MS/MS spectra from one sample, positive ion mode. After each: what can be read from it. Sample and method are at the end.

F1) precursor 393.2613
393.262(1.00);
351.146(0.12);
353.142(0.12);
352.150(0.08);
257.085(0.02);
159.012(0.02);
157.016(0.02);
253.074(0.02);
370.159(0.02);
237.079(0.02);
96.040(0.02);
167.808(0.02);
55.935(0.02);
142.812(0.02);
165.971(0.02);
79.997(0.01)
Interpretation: Ion formula probably C21H38NaO5+. This ion alone may not settle the call. tR 390 s.

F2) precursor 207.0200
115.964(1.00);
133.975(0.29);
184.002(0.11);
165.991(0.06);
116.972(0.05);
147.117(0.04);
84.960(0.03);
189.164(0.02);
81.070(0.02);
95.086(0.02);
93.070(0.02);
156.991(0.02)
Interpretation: Reads as inorganic or metal-containing ion. A better scan would help confirm this. (p = 0.78). tR 390 s.

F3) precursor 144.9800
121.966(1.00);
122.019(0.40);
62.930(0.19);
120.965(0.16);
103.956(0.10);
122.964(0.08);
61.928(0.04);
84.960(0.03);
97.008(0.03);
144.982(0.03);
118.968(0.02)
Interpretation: Reads as inorganic or metal-containing ion. (p = 0.80). tR 394 s.

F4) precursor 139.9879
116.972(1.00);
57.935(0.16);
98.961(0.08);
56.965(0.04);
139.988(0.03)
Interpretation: Reads as inorganic or metal-containing ion. A better scan would help confirm this. (p = 0.78). tR 396 s.

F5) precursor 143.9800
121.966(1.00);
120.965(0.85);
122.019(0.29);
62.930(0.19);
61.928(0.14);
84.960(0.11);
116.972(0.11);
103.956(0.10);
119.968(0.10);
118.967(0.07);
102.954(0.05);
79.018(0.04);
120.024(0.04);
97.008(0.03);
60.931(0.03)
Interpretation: Reads as inorganic or metal-containing ion. (p = 0.80). tR 397 s.

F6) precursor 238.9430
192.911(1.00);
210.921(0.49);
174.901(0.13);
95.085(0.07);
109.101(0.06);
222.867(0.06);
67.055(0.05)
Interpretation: Reads as inorganic or metal-containing ion. (p = 0.80). tR 398 s.

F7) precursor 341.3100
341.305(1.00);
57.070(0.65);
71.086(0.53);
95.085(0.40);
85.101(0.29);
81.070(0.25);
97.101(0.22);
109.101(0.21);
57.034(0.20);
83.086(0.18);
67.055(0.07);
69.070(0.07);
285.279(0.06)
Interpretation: Small ions: 109.101 C8H13+, 97.101 C7H13+, 95.085 C7H11+, 85.101 C6H13+, 83.086 C6H11+, 81.070 C6H9+, 71.086 C5H11+, 69.070 C5H9+, 67.055 C5H7+, 57.070 C4H9+, 57.034 C3H5O+. tR 400 s.

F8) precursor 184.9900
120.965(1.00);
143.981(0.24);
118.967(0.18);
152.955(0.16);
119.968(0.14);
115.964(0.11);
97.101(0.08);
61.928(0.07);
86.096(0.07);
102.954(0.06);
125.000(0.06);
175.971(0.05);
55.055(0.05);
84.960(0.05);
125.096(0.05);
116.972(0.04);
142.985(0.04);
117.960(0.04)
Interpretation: Reads as inorganic or metal-containing ion. (p = 0.80). tR 403 s.

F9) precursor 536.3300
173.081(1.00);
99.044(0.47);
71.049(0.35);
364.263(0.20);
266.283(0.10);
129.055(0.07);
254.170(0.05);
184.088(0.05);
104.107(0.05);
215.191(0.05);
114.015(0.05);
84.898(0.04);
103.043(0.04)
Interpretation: Small ions: 173.081 C8H13O4+, 129.055 C6H9O3+, 99.044 C5H7O2+, 71.049 C4H7O+. tR 403 s.

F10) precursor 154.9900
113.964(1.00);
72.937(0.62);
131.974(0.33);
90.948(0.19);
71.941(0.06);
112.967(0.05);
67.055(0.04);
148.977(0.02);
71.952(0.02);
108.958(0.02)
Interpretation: Reads as inorganic or metal-containing ion. (p = 0.80). tR 404 s.

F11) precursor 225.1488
220.907(1.00);
81.034(0.72) "C5H5O+";
192.911(0.54);
175.148(0.47);
193.123(0.41) "C12H17O2+";
83.086(0.32) "C6H11+";
210.922(0.30);
95.049(0.27) "C6H7O+";
111.081(0.16) "C7H11O+";
157.101(0.15) "C12H13+";
193.160(0.15);
174.901(0.14);
119.086(0.14) "C9H11+";
81.070(0.12) "C6H9+";
97.102(0.12) "C7H13+";
95.086(0.11) "C7H11+";
105.071(0.10) "C8H9+";
202.895(0.10)
Interpretation: Likely formula C13H20O3 ([M+H]+, ion C13H21O3+). (p = 0.96). tR 404 s.
Structure candidates for C13H20O3 [M+H]+, most likely first: methyl 8-(furan-2-yl)octanoate, COC(=O)CCCCCCCc1ccco1 (0.43); 1-(furan-2-yl)-6-methoxy-6-methylheptan-3-one, COC(C)(C)CCC(=O)CCc1ccco1 (0.04); none of these (0.53)

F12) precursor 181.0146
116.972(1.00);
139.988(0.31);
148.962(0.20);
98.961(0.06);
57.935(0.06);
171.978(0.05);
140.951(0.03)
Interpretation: Reads as inorganic or metal-containing ion. (p = 0.80). tR 406 s.

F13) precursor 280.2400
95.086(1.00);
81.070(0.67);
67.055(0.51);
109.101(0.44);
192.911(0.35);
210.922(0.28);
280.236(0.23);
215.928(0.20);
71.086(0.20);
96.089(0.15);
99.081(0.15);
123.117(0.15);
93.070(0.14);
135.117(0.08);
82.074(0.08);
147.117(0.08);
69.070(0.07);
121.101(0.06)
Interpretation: Ion formula probably C16H35KN+. This ion alone may not settle the call. tR 407 s.

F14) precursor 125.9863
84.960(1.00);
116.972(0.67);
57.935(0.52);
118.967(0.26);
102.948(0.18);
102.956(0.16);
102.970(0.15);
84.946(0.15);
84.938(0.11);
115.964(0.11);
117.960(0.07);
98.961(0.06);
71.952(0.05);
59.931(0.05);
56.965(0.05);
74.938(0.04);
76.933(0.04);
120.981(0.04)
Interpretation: Reads as inorganic or metal-containing ion. (p = 0.80). tR 407 s.

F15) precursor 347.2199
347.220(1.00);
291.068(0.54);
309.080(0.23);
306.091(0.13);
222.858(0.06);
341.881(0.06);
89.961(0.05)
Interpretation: Ion formula C19H32NaO4+; adduct and structure open. A better scan would help confirm this. tR 408 s.

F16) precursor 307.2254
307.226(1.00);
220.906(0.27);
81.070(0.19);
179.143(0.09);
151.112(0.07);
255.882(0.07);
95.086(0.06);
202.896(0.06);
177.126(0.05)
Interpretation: Small ions: 151.112 C10H15O+, 95.086 C7H11+, 81.070 C6H9+. tR 408 s.

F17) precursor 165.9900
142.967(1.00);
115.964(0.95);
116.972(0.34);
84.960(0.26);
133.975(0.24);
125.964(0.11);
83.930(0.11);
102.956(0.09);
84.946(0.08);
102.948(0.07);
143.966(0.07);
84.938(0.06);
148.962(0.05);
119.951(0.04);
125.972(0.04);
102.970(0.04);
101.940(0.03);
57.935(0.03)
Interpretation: Reads as inorganic or metal-containing ion. (p = 0.80). tR 409 s.

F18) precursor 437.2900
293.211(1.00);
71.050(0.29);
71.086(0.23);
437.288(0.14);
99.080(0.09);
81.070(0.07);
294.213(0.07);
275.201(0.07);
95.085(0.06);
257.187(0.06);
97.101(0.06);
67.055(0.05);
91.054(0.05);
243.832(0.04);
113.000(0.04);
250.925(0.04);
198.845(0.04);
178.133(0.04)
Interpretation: Ranked ion formulas (unconfirmed): C25H41O6+ (score 0.84, explains 69%). If right, neutral C25H40O6, [M+H]+. If C25H41O6+: fragments: 293.211 C18H29O3+, 275.201 C18H27O2+, 99.080 C6H11O+, 97.101 C7H13+, 95.085 C7H11+, 91.054 C7H7+, 81.070 C6H9+, 71.086 C5H11+, 71.050 C4H7O+, 67.055 C5H7+. tR 410 s.

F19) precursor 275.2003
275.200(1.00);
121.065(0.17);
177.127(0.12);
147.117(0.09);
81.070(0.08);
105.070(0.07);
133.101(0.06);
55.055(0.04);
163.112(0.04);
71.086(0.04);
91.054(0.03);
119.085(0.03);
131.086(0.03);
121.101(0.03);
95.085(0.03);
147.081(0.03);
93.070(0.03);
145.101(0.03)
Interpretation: Small ions: 163.112 C11H15O+, 147.117 C11H15+, 145.101 C11H13+, 133.101 C10H13+, 131.086 C10H11+, 121.101 C9H13+, 121.065 C8H9O+, 119.085 C9H11+, 105.070 C8H9+, 95.085 C7H11+, 93.070 C7H9+, 91.054 C7H7+, 81.070 C6H9+, 71.086 C5H11+, 55.055 C4H7+. tR 411 s.

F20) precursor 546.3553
104.107(1.00) "C5H14NO+";
487.280(0.31) "C23H45NaO7P+";
146.982(0.15) "C2H5NaO4P+";
86.097(0.15) "C5H12N+";
546.353(0.08) "precursor";
341.305(0.07) "C21H41O3+";
488.281(0.04);
71.086(0.03)
Interpretation: Likely formula C26H54NO7P ([M+Na]+, ion C26H54NNaO7P+). Likely class: Glycerophospholipids. (p = 0.98). tR 412 s.

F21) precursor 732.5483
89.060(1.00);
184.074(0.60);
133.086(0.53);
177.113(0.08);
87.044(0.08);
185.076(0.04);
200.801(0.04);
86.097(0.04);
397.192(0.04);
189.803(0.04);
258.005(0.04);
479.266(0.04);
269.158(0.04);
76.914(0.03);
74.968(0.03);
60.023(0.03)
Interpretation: Small ions: 133.086 C6H13O3+, 89.060 C4H9O2+, 87.044 C4H7O2+. tR 412 s.

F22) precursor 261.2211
261.221(1.00) "precursor";
243.211(0.29) "C18H27+";
81.070(0.25) "C6H9+";
95.086(0.22) "C7H11+";
93.070(0.21) "C7H9+";
121.102(0.17) "C9H13+";
107.086(0.15) "C8H11+";
79.054(0.14) "C6H7+";
135.117(0.12) "C10H15+";
147.117(0.10) "C11H15+";
67.055(0.10) "C5H7+";
159.117(0.10) "C12H15+";
149.132(0.10) "C11H17+";
131.086(0.09) "C10H11+";
109.101(0.09) "C8H13+";
173.133(0.08) "C13H17+";
91.054(0.08) "C7H7+";
161.133(0.08) "C12H17+"
Interpretation: A weak lead: FA 18:3, C18H30O2, [M+H-H2O]+. (p = 0.53). tR 413 s.

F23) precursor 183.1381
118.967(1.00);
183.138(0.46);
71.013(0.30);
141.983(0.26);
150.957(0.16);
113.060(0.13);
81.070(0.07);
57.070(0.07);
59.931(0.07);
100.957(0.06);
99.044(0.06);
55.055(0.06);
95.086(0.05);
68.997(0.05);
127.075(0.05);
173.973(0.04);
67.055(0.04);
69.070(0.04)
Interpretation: Ion formula probably C11H19O2+. Some main peaks are unassigned, so the spectrum may be mixed. tR 413 s.

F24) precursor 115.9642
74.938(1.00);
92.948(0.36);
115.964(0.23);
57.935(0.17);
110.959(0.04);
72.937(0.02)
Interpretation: Reads as inorganic or metal-containing ion. (p = 0.80). tR 414 s.

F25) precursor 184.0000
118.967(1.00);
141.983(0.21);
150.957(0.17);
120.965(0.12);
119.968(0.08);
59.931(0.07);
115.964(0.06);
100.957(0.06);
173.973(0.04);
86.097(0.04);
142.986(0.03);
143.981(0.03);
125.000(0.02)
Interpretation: Reads as inorganic or metal-containing ion. (p = 0.80). tR 415 s.

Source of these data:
Source: Mus musculus
Instrument: Q Exactive
Sample: sex: female; material: ovary; method: C18 reverse phase, positive ESI, Q Exactive; extract: methanol-water (1:1)
Project: ABX 3D Mouse Plates 17-21
Accession: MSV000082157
